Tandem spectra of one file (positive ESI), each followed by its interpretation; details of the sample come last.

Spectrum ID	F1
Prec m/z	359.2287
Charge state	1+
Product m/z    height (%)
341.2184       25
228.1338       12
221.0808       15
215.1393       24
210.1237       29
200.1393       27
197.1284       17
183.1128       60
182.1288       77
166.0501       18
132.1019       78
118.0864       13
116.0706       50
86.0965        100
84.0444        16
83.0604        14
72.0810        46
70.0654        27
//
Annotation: [M+H]+ of C16H30N4O5; a weak lead is Gln-Val-Leu, CC(C)CC(NC(=O)C(NC(=O)C(N)CCC(N)=O)C(C)C)C(=O)O or something close to it. RT 94 s.
Ranked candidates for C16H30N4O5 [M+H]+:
  0.33 Gln-Val-Leu, CC(C)CC(NC(=O)C(NC(=O)C(N)CCC(N)=O)C(C)C)C(=O)O
  0.12 Gln-Val-Ile, CCC(C)C(NC(=O)C(NC(=O)C(N)CCC(N)=O)C(C)C)C(=O)O
  0.55 something else
Peak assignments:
  341.2184 C16H29N4O4+ (loss of H2O)
  228.1338 C10H18N3O3+
  215.1393 C10H19N2O3+
  210.1237 C10H16N3O2+
  200.1393 C9H18N3O2+
  197.1284 C10H17N2O2+
  183.1128 C9H15N2O2+
  182.1288 C9H16N3O+
  166.0501 C8H8NO3+
  132.1019 C6H14NO2+
  118.0864 C5H12NO2+
  116.0706 C5H10NO2+
  86.0965 C5H12N+
  84.0444 C4H6NO+
  83.0604 C4H7N2+
  72.0810 C4H10N+
  70.0654 C4H8N+

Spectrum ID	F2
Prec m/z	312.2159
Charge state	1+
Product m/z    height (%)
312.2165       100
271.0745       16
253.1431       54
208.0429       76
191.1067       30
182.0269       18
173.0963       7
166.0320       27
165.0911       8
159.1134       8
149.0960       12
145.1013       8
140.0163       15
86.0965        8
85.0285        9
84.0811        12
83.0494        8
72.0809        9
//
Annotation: Precursor loses C3H9N to 253.1431. Low-mass fragments fit 149.0960 C10H13O+, 86.0965 C5H12N+, 85.0285 C4H5O2+, 84.0811 C5H10N+, 83.0494 C5H7O+, 72.0809 C4H10N+. Commonly read as 84.0811 (lysine or pipecolate immonium), though other structures fit. RT 94 s.

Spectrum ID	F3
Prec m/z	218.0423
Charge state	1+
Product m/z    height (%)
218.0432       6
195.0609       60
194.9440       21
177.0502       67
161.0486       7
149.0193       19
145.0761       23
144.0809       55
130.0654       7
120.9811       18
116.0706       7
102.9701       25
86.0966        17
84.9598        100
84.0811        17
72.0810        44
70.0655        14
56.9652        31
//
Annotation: Ion formula C9H9NNaO4+; adduct and structure open. This ion alone may not settle the call. Much of the strong signal is not assigned to this ion. RT 94 s.

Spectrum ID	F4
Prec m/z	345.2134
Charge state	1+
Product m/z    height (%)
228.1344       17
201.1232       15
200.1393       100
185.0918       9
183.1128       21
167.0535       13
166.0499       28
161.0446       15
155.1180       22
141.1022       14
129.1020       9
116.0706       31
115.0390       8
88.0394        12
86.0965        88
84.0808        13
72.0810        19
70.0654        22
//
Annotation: [M+H]+ of C15H28N4O5; a weak lead is Asn-Ile-Val, CCC(C)C(NC(=O)C(N)CC(N)=O)C(=O)NC(C(=O)O)C(C)C or something close to it. RT 95 s.
Ranked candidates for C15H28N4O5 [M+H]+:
  0.29 Asn-Ile-Val, CCC(C)C(NC(=O)C(N)CC(N)=O)C(=O)NC(C(=O)O)C(C)C
  0.07 Asn-Leu-Val, CC(C)CC(NC(=O)C(N)CC(N)=O)C(=O)NC(C(=O)O)C(C)C
  0.64 something else
Peak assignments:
  228.1344 C10H18N3O3+
  201.1232 C9H17N2O3+
  200.1393 C9H18N3O2+
  185.0918 C8H13N2O3+
  183.1128 C9H15N2O2+
  166.0499 C8H8NO3+
  161.0446 C6H9O5+
  155.1180 C8H15N2O+
  141.1022 C7H13N2O+
  129.1020 C6H13N2O+
  116.0706 C5H10NO2+
  115.0390 C5H7O3+
  88.0394 C3H6NO2+
  86.0965 C5H12N+
  84.0808 C5H10N+
  72.0810 C4H10N+
  70.0654 C4H8N+

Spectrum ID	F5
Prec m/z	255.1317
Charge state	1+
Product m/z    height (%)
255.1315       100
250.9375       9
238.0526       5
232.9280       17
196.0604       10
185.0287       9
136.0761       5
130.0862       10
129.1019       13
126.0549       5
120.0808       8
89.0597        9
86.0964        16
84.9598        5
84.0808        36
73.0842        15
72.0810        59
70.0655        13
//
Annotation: Likely formula C10H20N2O4 ([M+Na]+, ion C10H20N2NaO4+). This ion alone may not settle the call. RT 96 s.
Peak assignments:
  255.1315 C10H20N2NaO4+ precursor
  136.0761 C8H10NO+
  130.0862 C6H12NO2+
  129.1019 C6H13N2O+
  126.0549 C6H8NO2+
  120.0808 C8H10N+
  89.0597 C4H9O2+
  86.0964 C5H12N+
  84.0808 C5H10N+
  72.0810 C4H10N+
  70.0655 C4H8N+

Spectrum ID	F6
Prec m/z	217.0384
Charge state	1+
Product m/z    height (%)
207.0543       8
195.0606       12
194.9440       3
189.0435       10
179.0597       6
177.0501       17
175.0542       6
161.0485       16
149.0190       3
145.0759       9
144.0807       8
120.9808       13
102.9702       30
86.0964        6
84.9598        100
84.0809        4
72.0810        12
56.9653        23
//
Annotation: No confident match or formula. RT 97 s.

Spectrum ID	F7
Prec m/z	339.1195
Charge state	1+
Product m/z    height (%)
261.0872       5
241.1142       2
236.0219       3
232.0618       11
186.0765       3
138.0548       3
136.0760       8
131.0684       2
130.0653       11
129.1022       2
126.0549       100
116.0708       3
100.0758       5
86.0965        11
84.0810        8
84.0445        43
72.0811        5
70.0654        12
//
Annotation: Low-mass fragments fit 136.0760 C8H10NO+, 130.0653 C9H8N+, 126.0549 C6H8NO2+, 100.0758 C5H10NO+, 86.0965 C5H12N+, 84.0810 C5H10N+, 84.0445 C4H6NO+, 70.0654 C4H8N+. Commonly read as 84.0445 (glutamate or glutamine fragment), though other structures fit. RT 98 s.

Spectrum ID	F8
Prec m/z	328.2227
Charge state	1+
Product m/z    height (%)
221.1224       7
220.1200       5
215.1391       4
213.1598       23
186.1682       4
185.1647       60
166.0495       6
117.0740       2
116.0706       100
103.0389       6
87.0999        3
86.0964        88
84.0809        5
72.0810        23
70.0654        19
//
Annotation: [M+H]+ of C16H29N3O4; a weak lead is Leu-Val-Pro, CC(C)CC(N)C(=O)NC(C(=O)N1CCCC1C(=O)O)C(C)C or something close to it. RT 99 s.
Ranked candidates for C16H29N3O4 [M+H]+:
  0.10 Ile-Val-Pro, CCC(C)C(N)C(=O)NC(C(=O)N1CCCC1C(=O)O)C(C)C
  0.08 Val-Ile-Pro, CCC(C)C(NC(=O)C(N)C(C)C)C(=O)N1CCCC1C(=O)O
  0.06 Leu-Val-Pro, CC(C)CC(N)C(=O)NC(C(=O)N1CCCC1C(=O)O)C(C)C
  0.04 Val-Leu-Pro, CC(C)CC(NC(=O)C(N)C(C)C)C(=O)N1CCCC1C(=O)O
  0.72 something else
Peak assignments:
  213.1598 C11H21N2O2+
  185.1647 C10H21N2O+
  166.0495 C8H8NO3+
  116.0706 C5H10NO2+
  103.0389 C4H7O3+
  86.0964 C5H12N+
  84.0809 C5H10N+
  72.0810 C4H10N+
  70.0654 C4H8N+

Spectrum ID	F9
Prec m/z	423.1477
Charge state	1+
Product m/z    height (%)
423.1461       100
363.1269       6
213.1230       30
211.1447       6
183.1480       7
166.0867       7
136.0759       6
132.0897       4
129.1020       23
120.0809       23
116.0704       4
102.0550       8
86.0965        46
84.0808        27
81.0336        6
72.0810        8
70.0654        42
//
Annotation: Precursor loses C2H4O2 to 363.1269. Formula candidates: C22H23N4O3S+ (score 0.56, explains 96%). If right, neutral C22H22N4O3S, [M+H]+. Under C22H23N4O3S+: assigned ions: 363.1269 C20H19N4OS+, 213.1230 C10H17N2O3+, 166.0867 C9H12NO2+, 136.0759 C8H10NO+, 129.1020 C6H13N2O+, 120.0809 C8H10N+, 116.0704 C5H10NO2+, 102.0550 C4H8NO2+, 86.0965 C5H12N+, 84.0808 C5H10N+, 81.0336 C5H5O+, 72.0810 C4H10N+, 70.0654 C4H8N+. RT 100 s.

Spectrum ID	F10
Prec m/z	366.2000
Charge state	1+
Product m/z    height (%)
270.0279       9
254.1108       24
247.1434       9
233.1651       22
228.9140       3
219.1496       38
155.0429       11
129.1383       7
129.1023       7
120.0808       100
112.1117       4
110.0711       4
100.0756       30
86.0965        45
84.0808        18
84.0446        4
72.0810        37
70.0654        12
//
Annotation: [M+H]+ of C18H27N3O5; a weak lead is Ser-Leu-Phe, CC(C)CC(NC(=O)C(N)CO)C(=O)NC(Cc1ccccc1)C(=O)O or something close to it. RT 100 s.
Peak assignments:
  247.1434 C14H19N2O2+
  233.1651 C14H21N2O+
  219.1496 C13H19N2O+
  129.1383 C7H17N2+
  129.1023 C6H13N2O+
  120.0808 C8H10N+
  100.0756 C5H10NO+
  86.0965 C5H12N+
  84.0808 C5H10N+
  72.0810 C4H10N+
  70.0654 C4H8N+

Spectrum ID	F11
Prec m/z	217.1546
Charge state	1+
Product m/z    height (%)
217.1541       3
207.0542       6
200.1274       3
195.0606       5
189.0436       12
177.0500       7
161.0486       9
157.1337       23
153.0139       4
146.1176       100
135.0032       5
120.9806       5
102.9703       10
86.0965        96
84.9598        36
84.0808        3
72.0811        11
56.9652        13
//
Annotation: Likely formula C10H20N2O3 ([M+H]+, ion C10H21N2O3+). Likely class: Carboxylic acids and derivatives. A better scan would help confirm this. RT 101 s.
Ranked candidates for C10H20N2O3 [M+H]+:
  0.16 Valylvaline, CC(C)C(N)C(=O)NC(C(=O)O)C(C)C
  0.84 something else
Peak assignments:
  217.1541 C10H21N2O3+ precursor
  157.1337 C8H17N2O+ (loss of C2H4O2)
  146.1176 C7H16NO2+ (loss of C3H5NO)
  86.0965 C5H12N+
  72.0811 C4H10N+

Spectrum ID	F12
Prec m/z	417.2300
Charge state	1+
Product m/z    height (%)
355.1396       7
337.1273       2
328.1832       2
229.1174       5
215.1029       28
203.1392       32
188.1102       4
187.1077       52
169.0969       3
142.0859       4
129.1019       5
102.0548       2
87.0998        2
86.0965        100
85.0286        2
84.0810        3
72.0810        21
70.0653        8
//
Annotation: Low-mass fragments fit 86.0965 C5H12N+, 72.0810 C4H10N+, 70.0653 C4H8N+. Commonly read as 86.0965 (leucine or isoleucine immonium), though other structures fit. RT 101 s.

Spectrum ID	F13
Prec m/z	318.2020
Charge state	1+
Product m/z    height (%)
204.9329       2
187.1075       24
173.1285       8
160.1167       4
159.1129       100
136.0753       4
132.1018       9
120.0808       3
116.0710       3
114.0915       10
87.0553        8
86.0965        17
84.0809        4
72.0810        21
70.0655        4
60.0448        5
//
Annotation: [M+H]+ of C14H27N3O5; a weak lead is Ser-Val-Leu, CC(C)CC(NC(=O)C(NC(=O)C(N)CO)C(C)C)C(=O)O or something close to it. RT 101 s.
Ranked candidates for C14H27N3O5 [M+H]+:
  0.20 Ser-Val-Ile, CCC(C)C(NC(=O)C(NC(=O)C(N)CO)C(C)C)C(=O)O
  0.15 Ser-Val-Leu, CC(C)CC(NC(=O)C(NC(=O)C(N)CO)C(C)C)C(=O)O
  0.07 Ser-Leu-Val, CC(C)CC(NC(=O)C(N)CO)C(=O)NC(C(=O)O)C(C)C
  0.58 something else
Peak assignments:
  187.1075 C8H15N2O3+
  173.1285 C8H17N2O2+
  159.1129 C7H15N2O2+
  132.1018 C6H14NO2+
  114.0915 C6H12NO+
  87.0553 C3H7N2O+
  86.0965 C5H12N+
  84.0809 C5H10N+
  72.0810 C4H10N+
  70.0655 C4H8N+
  60.0448 C2H6NO+

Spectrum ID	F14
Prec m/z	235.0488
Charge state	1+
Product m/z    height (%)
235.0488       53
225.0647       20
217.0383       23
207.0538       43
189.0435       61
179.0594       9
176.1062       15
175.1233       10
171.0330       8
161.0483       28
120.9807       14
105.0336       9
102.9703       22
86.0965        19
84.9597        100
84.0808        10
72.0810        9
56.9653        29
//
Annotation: Likely calcium adduct ion: CaC7H15O6+. RT 102 s.

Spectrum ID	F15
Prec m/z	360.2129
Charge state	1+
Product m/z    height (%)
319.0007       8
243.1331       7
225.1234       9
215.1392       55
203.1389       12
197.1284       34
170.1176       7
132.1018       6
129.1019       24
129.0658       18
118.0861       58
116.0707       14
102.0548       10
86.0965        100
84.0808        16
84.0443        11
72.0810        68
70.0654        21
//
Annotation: [M+H]+ of C16H29N3O6; a weak lead is Glu-Ile-Val, CCC(C)C(NC(=O)C(N)CCC(=O)O)C(=O)NC(C(=O)O)C(C)C or something close to it. RT 102 s.
Ranked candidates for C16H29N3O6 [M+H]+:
  0.34 Glu-Ile-Val, CCC(C)C(NC(=O)C(N)CCC(=O)O)C(=O)NC(C(=O)O)C(C)C
  0.09 Glu-Leu-Val, CC(C)CC(NC(=O)C(N)CCC(=O)O)C(=O)NC(C(=O)O)C(C)C
  0.57 something else
Peak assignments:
  243.1331 C11H19N2O4+
  225.1234 C11H17N2O3+
  215.1392 C10H19N2O3+
  203.1389 C9H19N2O3+
  197.1284 C10H17N2O2+
  170.1176 C9H16NO2+
  132.1018 C6H14NO2+
  129.1019 C6H13N2O+
  129.0658 C5H9N2O2+
  118.0861 C5H12NO2+
  116.0707 C5H10NO2+
  102.0548 C4H8NO2+
  86.0965 C5H12N+
  84.0808 C5H10N+
  84.0443 C4H6NO+
  72.0810 C4H10N+
  70.0654 C4H8N+

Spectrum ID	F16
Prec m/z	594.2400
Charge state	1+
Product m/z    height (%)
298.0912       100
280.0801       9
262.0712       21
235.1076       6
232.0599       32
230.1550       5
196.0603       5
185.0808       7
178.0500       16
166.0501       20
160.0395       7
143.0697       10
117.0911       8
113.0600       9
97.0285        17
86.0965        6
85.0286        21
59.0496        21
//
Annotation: Formula candidates: C25H40NO15+ (score 0.53, explains 94%). Under C25H40NO15+: main product ions: 298.0912 C13H16NO7+, 262.0712 C13H12NO5+, 232.0599 C12H10NO4+, 230.1550 C15H20NO+, 196.0603 C9H10NO4+, 185.0808 C9H13O4+, 178.0500 C9H8NO3+, 166.0501 C8H8NO3+, 160.0395 C9H6NO2+, 143.0697 C7H11O3+, 117.0911 C6H13O2+, 113.0600 C6H9O2+, 97.0285 C5H5O2+, 85.0286 C4H5O2+, 59.0496 C3H7O+. RT 102 s.

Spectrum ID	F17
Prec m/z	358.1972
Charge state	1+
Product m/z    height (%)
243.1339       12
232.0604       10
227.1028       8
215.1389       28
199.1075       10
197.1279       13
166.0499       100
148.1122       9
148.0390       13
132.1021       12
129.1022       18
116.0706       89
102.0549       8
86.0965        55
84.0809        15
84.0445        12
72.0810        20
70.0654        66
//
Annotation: [M+H]+ of C16H27N3O6; a weak lead is Ile-Glu-Pro, CCC(C)C(N)C(=O)NC(CCC(=O)O)C(=O)N1CCCC1C(=O)O or something close to it. RT 103 s.
Ranked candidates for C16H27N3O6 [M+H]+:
  0.09 Glu-Leu-Pro, CC(C)CC(NC(=O)C(N)CCC(=O)O)C(=O)N1CCCC1C(=O)O
  0.05 Ile-Glu-Pro, CCC(C)C(N)C(=O)NC(CCC(=O)O)C(=O)N1CCCC1C(=O)O
  0.04 Leu-Glu-Pro, CC(C)CC(N)C(=O)NC(CCC(=O)O)C(=O)N1CCCC1C(=O)O
  0.03 Glu-Ile-Pro, CCC(C)C(NC(=O)C(N)CCC(=O)O)C(=O)N1CCCC1C(=O)O
  0.79 something else
Peak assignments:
  243.1339 C11H19N2O4+
  227.1028 C10H15N2O4+
  215.1389 C10H19N2O3+
  199.1075 C9H15N2O3+
  197.1279 C10H17N2O2+
  166.0499 C8H8NO3+
  148.1122 C10H14N+
  148.0390 C8H6NO2+
  132.1021 C6H14NO2+
  129.1022 C6H13N2O+
  116.0706 C5H10NO2+
  102.0549 C4H8NO2+
  86.0965 C5H12N+
  84.0809 C5H10N+
  84.0445 C4H6NO+
  72.0810 C4H10N+
  70.0654 C4H8N+

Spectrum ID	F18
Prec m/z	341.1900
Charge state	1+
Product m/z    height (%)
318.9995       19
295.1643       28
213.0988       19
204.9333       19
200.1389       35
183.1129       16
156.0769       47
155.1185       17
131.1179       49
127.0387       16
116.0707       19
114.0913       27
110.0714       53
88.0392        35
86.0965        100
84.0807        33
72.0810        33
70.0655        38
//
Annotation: Low-mass fragments fit 156.0769 C6H10N3O2+, 155.1185 C8H15N2O+, 131.1179 C6H15N2O+, 127.0387 C6H7O3+, 116.0707 C5H10NO2+, 114.0913 C6H12NO+, 110.0714 C5H8N3+, 88.0392 C3H6NO2+, 86.0965 C5H12N+, 84.0807 C5H10N+, 72.0810 C4H10N+, 70.0655 C4H8N+. Commonly read as 110.0714 (histidine immonium), 86.0965 (leucine or isoleucine immonium), 84.0807 (lysine or pipecolate immonium), though other structures fit. RT 103 s.

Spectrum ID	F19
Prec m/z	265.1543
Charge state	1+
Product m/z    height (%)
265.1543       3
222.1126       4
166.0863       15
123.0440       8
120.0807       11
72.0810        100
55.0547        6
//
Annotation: [M+H]+ of C14H20N2O3; probably Valylphenylalanine, CC(C)C(N)C(=O)NC(Cc1ccccc1)C(=O)O or a near isomer. RT 103 s.
Ranked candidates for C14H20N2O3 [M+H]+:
  0.76 Valylphenylalanine, CC(C)C(N)C(=O)NC(Cc1ccccc1)C(=O)O
  0.24 something else
Peak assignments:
  265.1543 C14H21N2O3+ precursor
  166.0863 C9H12NO2+ (loss of C5H9NO)
  123.0440 C7H7O2+
  120.0807 C8H10N+
  72.0810 C4H10N+
  55.0547 C4H7+

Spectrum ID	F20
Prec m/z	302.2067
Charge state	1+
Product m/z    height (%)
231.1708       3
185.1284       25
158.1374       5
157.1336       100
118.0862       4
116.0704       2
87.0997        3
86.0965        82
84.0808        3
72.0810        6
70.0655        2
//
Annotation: [M+H]+ of C14H27N3O4; a weak lead is Ala-Ile-Val, CCC(C)C(NC(=O)C(C)N)C(=O)NC(C(=O)O)C(C)C or something close to it. RT 103 s.
Ranked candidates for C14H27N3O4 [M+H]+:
  0.59 Ala-Ile-Val, CCC(C)C(NC(=O)C(C)N)C(=O)NC(C(=O)O)C(C)C
  0.06 Ala-Leu-Val, CC(C)CC(NC(=O)C(C)N)C(=O)NC(C(=O)O)C(C)C
  0.35 something else
Peak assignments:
  185.1284 C9H17N2O2+
  157.1336 C8H17N2O+
  86.0965 C5H12N+
  72.0810 C4H10N+

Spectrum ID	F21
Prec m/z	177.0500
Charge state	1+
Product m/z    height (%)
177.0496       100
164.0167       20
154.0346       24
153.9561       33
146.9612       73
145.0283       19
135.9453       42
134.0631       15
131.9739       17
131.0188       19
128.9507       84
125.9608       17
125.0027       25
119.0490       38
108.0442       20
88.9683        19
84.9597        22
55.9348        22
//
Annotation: Low-mass fragments fit 108.0442 C6H6NO+. RT 103 s.

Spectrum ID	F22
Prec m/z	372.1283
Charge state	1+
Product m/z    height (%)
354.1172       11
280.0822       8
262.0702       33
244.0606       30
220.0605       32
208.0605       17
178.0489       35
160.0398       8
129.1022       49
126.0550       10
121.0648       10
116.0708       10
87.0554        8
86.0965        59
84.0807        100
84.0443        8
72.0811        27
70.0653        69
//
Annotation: Best ion formula, uncertain: C16H22NO9+. RT 104 s.
Peak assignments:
  354.1172 C16H20NO8+ (loss of H2O)
  280.0822 C13H14NO6+ (loss of C3H8O3)
  262.0702 C13H12NO5+
  244.0606 C13H10NO4+
  220.0605 C11H10NO4+
  208.0605 C10H10NO4+
  160.0398 C9H6NO2+
  126.0550 C6H8NO2+
  121.0648 C8H9O+
  116.0708 C5H10NO2+
  86.0965 C5H12N+
  84.0807 C5H10N+
  84.0443 C4H6NO+
  72.0811 C4H10N+
  70.0653 C4H8N+

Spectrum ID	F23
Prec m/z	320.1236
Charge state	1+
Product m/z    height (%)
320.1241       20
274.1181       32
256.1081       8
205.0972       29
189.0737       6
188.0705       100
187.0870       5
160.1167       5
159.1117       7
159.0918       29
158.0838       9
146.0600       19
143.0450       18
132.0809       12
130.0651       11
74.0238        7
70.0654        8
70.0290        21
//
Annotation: [M+H]+ of C15H17N3O5; a weak lead is NC(CC(=O)NC(Cc1c[nH]c2ccccc12)C(=O)O)C(=O)O or something close to it. Likely class: Carboxylic acids and derivatives. RT 104 s.
Ranked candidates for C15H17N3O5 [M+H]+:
  0.40 NC(CC(=O)NC(Cc1c[nH]c2ccccc12)C(=O)O)C(=O)O
  0.21 aspartyltryptophan, NC(CC(=O)O)C(=O)NC(Cc1c[nH]c2ccccc12)C(=O)O
  0.39 something else
Peak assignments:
  320.1241 C15H18N3O5+ precursor
  274.1181 C14H16N3O3+ (loss of CH2O2)
  256.1081 C14H14N3O2+ (loss of CH2O2 + H2O)
  205.0972 C11H13N2O2+
  188.0705 C11H10NO2+
  187.0870 C11H11N2O+
  159.0918 C10H11N2+
  146.0600 C9H8NO+
  143.0450 C5H7N2O3+
  132.0809 C9H10N+
  130.0651 C9H8N+
  74.0238 C2H4NO2+
  70.0654 C4H8N+
  70.0290 C3H4NO+

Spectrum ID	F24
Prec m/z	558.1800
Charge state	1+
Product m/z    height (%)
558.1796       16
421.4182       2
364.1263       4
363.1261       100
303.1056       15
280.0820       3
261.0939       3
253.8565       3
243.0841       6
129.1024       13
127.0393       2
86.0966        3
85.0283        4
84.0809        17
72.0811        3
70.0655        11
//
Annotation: Low-mass fragments fit 129.1024 C6H13N2O+, 84.0809 C5H10N+, 70.0655 C4H8N+. Commonly read as 84.0809 (lysine or pipecolate immonium), though other structures fit. Formula candidates: C23H29N5NaO10+ (score 0.09, explains 93%). RT 105 s.

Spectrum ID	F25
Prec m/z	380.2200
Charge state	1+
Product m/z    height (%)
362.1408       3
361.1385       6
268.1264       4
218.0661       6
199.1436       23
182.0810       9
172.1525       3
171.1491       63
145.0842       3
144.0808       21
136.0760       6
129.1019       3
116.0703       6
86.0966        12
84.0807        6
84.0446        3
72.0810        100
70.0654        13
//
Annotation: [M+H]+ of C19H29N3O5; a weak lead is Val-Val-Tyr, CC(C)C(N)C(=O)NC(C(=O)NC(Cc1ccc(O)cc1)C(=O)O)C(C)C or something close to it. Likely class: Polypeptides. RT 105 s.
Ranked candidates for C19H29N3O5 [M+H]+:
  0.69 Val-Val-Tyr, CC(C)C(N)C(=O)NC(C(=O)NC(Cc1ccc(O)cc1)C(=O)O)C(C)C
  0.31 something else
Peak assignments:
  199.1436 C10H19N2O2+
  182.0810 C9H12NO3+
  171.1491 C9H19N2O+
  144.0808 C10H10N+
  136.0760 C8H10NO+
  116.0703 C5H10NO2+
  86.0966 C5H12N+
  84.0807 C5H10N+
  72.0810 C4H10N+
  70.0654 C4H8N+

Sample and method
Organism: Homo sapiens
Mass spectrometer: Q Exactive
Preparation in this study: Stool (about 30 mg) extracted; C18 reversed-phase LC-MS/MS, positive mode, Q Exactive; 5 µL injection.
Material: feces
Clinical group: inflammatory bowel disease
Method: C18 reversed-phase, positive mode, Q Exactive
Dataset: SEED - Hyperbaric
Keywords: stool
